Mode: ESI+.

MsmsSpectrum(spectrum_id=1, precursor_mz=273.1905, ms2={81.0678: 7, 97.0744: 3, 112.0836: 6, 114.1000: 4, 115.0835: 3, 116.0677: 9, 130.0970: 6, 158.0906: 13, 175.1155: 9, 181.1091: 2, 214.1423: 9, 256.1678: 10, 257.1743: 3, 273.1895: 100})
C12H25N4O3+; most likely C12H24N4O3 as [M+H]+. No structure assigned. Retention time: 1.9 min.

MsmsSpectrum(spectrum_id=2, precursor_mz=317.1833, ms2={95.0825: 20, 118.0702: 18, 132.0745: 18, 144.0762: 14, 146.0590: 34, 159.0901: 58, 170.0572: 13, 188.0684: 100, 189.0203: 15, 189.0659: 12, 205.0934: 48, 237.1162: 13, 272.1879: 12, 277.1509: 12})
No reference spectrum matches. No confident formula. Retention time: 3.4 min.

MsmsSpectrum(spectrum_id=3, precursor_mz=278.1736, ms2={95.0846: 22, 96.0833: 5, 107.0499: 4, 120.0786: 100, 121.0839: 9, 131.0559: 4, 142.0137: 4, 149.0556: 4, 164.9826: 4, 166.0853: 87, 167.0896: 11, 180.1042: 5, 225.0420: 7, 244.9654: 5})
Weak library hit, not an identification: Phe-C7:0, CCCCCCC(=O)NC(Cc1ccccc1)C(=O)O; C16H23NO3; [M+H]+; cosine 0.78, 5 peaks. Candidate ion formulas, none certain: C16H24NO3+ (46% of fragment height). If right, neutral C16H23NO3, [M+H]+. Under C16H24NO3+: main product ions: 166.0853 C9H12NO2+, 107.0499 C7H7O+, 95.0846 C7H11+. Retention time: 3.4 min.

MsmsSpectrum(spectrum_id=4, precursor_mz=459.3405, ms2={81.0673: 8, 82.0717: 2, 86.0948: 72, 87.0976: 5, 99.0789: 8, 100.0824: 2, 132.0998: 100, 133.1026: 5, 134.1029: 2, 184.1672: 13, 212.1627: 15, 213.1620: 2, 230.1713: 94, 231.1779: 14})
Best ion formula, uncertain: C24H47N2O6+. Another ion of the same compound would help confirm this. Much of the strong signal is not assigned to this ion. Retention time: 3.1 min.

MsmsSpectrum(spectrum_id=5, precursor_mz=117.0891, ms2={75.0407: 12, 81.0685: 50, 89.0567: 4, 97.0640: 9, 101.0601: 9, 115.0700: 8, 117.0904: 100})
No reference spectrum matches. No confident formula. Precursor loses 2 H2O to 81.0685. Retention time: 2.8 min.

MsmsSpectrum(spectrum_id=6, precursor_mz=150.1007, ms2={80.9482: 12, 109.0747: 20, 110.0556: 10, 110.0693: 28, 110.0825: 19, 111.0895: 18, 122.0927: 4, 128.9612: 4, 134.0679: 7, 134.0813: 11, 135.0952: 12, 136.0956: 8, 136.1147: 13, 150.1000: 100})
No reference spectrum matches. No confident formula. By mass alone: 134.0813 C5H12NO3+. Retention time: 10.0 min.

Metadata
Species named by the depositors: Homo sapiens
Acquired on: maXis
Setting: anaerobic
Extract: SPE, 100% methanol elution
Strain: Clostridium aldenense WAL-18727
Material: culture supernatant
Method: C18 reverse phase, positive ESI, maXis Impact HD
Medium: brain heart infusion broth
Dataset: HMP cultures full set
Tags: bacteria, cultures, gut
Accession: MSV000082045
